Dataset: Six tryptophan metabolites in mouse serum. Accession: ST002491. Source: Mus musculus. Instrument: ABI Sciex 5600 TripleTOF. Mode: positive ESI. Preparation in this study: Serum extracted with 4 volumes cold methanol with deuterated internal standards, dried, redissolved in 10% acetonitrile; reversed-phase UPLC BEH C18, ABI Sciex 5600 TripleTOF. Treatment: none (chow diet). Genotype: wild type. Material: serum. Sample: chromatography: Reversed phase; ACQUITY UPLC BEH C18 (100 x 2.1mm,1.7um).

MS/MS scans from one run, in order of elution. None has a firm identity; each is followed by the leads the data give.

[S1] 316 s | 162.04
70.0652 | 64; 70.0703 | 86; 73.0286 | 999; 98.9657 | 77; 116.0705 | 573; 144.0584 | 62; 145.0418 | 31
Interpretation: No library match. No confident formula. Fragments with one fitting formula: 73.0286 C3H5O2+.

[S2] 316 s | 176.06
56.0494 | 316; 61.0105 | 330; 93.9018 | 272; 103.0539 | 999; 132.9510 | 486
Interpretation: Likely inorganic or metal-containing ion. A better scan would help confirm this. Confidence 0.78.

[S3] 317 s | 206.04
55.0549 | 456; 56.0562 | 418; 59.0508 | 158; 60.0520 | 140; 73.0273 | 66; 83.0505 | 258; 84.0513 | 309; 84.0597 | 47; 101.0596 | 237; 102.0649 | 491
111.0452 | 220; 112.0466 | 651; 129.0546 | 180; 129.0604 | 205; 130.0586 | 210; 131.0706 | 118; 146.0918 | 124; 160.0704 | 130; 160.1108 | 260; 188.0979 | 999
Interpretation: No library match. No confident formula.

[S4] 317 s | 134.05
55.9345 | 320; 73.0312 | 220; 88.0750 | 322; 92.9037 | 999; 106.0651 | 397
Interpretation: Likely inorganic or metal-containing ion. A better scan would help confirm this. Confidence 0.78.

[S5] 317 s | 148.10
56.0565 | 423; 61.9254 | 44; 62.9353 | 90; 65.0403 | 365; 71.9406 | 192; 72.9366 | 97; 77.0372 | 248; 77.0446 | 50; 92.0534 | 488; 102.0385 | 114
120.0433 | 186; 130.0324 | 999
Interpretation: Likely inorganic or metal-containing ion. A better scan would help confirm this. Confidence 0.78.

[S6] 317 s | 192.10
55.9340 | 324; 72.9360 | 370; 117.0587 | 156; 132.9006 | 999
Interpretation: Likely inorganic or metal-containing ion. A better scan would help confirm this. Confidence 0.78. The spectrum may be mixed.

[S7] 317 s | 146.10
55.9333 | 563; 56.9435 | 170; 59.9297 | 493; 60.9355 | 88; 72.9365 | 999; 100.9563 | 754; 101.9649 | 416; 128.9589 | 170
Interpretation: Likely inorganic or metal-containing ion. Confidence 0.80.

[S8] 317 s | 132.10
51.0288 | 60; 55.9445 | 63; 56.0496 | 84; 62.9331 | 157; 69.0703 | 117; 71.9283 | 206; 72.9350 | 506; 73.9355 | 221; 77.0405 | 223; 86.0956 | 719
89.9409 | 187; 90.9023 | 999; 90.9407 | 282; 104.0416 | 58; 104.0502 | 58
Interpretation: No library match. No confident formula. Fragments with one fitting formula: 56.0496 C3H6N+.

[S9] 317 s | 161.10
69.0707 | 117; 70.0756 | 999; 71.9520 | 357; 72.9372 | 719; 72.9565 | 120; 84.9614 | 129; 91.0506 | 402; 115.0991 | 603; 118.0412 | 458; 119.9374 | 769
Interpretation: Likely inorganic or metal-containing ion. A better scan would help confirm this. Confidence 0.78.

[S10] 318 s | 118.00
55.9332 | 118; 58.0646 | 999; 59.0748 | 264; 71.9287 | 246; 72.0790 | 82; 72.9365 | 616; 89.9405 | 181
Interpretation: Likely inorganic or metal-containing ion. Confidence 0.80.

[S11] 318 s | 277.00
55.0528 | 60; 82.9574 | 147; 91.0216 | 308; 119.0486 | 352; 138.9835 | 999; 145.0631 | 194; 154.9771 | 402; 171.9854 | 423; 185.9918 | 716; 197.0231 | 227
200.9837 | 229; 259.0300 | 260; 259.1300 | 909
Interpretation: Likely inorganic or metal-containing ion. A better scan would help confirm this. Confidence 0.78.

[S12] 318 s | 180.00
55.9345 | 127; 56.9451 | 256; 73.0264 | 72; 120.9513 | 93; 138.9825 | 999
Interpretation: Likely inorganic or metal-containing ion. Confidence 0.80.

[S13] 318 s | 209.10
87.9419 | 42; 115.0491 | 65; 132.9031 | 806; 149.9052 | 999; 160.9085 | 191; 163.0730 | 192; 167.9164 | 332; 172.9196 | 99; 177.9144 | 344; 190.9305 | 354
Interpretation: Likely inorganic or metal-containing ion. Confidence 0.80.

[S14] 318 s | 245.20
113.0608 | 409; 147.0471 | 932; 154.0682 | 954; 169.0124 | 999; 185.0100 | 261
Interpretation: Likely inorganic or metal-containing ion. A better scan would help confirm this. Confidence 0.78.

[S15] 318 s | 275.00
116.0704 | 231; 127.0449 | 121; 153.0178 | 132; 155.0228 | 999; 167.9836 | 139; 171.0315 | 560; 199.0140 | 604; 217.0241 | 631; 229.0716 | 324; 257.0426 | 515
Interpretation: Likely inorganic or metal-containing ion. A better scan would help confirm this. Confidence 0.78.

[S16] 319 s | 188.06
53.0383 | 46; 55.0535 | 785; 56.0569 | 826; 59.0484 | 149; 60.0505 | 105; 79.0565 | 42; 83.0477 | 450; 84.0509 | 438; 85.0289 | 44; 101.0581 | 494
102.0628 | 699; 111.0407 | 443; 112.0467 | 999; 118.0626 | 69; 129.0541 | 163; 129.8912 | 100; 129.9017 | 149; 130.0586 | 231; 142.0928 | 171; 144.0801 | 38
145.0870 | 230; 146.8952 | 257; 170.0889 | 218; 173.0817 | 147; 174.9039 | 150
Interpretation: Likely inorganic or metal-containing ion. A better scan would help confirm this. Confidence 0.78.
